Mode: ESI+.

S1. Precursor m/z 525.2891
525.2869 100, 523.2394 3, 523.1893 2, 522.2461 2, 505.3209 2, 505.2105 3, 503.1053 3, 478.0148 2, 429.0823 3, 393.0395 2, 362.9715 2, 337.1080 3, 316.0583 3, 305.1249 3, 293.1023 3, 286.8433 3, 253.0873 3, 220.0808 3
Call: Best ion formula, uncertain: C22H46NaO12+. This ion alone may not settle the call. Eluted at 134 s.

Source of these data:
Organism or sample type: Homo sapiens
Instrument: maXis
Preparation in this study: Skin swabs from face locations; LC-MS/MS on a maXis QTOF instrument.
Treatment: Colgate facial cleanser
Time: day 14, 88 hours after use
Material: facial skin swab
Dataset: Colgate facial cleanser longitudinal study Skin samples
